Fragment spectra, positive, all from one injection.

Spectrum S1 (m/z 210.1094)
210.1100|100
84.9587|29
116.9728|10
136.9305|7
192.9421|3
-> Ion formula probably C9H17NNaO3+. Another ion of the same compound would help confirm this. tR 508 s.

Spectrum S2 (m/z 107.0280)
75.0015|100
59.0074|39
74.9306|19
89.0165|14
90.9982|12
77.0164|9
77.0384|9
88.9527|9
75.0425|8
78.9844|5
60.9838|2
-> Mass differences fit H2O to 89.0165, CH4O to 75.0015. No formula scored well. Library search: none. tR 509 s.

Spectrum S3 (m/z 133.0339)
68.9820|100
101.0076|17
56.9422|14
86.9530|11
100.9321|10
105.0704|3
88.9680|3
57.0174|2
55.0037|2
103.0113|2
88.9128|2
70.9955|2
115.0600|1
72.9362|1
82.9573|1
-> Likely magnesium adduct ion: MgC3H9O4+. tR 514 s.

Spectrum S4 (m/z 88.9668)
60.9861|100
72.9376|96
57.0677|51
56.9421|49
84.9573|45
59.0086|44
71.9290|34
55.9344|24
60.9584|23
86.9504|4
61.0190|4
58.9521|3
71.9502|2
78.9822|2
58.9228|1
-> Reads as inorganic or metal-containing ion. tR 519 s.

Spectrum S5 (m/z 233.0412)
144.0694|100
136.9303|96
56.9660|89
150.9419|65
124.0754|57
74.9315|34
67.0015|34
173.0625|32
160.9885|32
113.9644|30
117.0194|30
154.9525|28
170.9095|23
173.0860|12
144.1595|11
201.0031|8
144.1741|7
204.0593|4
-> Ion formula probably C10H10NaO5+. Another ion of the same compound would help confirm this. Much of the strong signal is not assigned to this ion. tR 521 s.

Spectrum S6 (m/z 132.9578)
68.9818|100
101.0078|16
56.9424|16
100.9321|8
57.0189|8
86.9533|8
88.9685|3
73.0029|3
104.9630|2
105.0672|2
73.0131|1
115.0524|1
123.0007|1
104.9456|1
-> Reads as inorganic or metal-containing ion. tR 523 s.

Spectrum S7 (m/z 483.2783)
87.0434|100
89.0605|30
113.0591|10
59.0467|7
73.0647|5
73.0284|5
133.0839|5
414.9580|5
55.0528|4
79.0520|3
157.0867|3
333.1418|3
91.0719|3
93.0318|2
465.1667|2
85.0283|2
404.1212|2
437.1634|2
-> No formula scored well. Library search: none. tR 535 s.

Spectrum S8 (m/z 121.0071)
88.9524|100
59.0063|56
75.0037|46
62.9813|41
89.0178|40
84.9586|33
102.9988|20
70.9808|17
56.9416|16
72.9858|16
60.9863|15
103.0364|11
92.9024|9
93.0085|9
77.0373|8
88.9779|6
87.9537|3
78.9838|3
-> Reads as inorganic or metal-containing ion. This scan alone may not settle the call. tR 536 s.

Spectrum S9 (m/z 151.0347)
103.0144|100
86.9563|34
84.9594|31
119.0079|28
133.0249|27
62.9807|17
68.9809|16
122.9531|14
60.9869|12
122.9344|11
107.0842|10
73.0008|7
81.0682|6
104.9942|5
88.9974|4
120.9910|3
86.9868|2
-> Mass differences fit H2O to 133.0249, CH4O to 119.0079. No formula scored well. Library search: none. tR 537 s.

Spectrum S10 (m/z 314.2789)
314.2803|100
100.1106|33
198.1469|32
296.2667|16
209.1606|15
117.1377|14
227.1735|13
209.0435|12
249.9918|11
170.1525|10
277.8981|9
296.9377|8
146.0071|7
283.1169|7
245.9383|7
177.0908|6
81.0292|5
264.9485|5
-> Likely formula C17H35N3O2 ([M+H]+, ion C17H36N3O2+). This scan alone may not settle the call. tR 538 s.
Candidates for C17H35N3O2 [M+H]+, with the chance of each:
  CCCCCNC(=O)CCCCC(=O)NCCCCCCN (in silico), p=18%
  not listed, p=82%
Annotated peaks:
  100.1106 C6H14N+
  117.1377 C6H17N2+
  170.1525 C10H20NO+
  198.1469 C11H20NO2+
  227.1735 C12H23N2O2+ (C5H13N lost)
  296.2667 C17H34N3O+ (H2O lost)
  314.2803 precursor

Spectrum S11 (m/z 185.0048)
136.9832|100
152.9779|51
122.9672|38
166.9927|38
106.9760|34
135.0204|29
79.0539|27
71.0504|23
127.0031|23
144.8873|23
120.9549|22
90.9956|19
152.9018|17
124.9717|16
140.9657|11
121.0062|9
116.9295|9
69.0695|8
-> Reads as inorganic or metal-containing ion. tR 539 s.

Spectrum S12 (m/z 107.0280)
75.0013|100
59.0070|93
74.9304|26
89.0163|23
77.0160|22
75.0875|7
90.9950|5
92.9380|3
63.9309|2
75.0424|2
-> Mass differences fit H2O to 89.0163, CH4O to 75.0013. No formula scored well. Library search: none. tR 540 s.

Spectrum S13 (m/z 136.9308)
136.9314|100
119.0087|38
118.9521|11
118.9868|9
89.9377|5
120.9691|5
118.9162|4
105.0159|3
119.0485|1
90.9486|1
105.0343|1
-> Reads as inorganic or metal-containing ion. This scan alone may not settle the call. tR 541 s.

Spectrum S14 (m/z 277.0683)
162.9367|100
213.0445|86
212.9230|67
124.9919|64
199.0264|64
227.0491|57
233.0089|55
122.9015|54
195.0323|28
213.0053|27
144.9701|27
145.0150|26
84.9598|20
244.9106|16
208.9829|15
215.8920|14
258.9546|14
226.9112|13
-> Ion formula probably C12H14NaO6+. Another ion of the same compound would help confirm this. Much of the strong signal is not assigned to this ion. tR 542 s.

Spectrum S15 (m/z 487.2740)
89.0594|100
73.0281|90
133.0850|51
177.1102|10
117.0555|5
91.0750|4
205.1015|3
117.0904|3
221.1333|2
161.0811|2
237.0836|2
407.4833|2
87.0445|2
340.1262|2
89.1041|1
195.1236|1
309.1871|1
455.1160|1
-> Ion formula probably C21H43O12+. tR 543 s.
Candidates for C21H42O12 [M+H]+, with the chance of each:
  O=COCCOCCOCCOCCOCCOCCOCCOCCOCCOCCO (in silico), p=14%
  not listed, p=86%
Annotated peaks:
  73.0281 C3H5O2+
  89.0594 C4H9O2+
  133.0850 C6H13O3+
  177.1102 C8H17O4+

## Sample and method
Source: Mus musculus
Mass spectrometer: 6545 Q-TOF LC/MS
Treatment: ARDS, engineered EVs (IL10)
Material: bronchoalveolar lavage fluid
Extract: chloroform-methanol-water (1:3:1)
Latitude and longitude as deposited: 40.00 N, 83.02 W
Health: ARDS
Title: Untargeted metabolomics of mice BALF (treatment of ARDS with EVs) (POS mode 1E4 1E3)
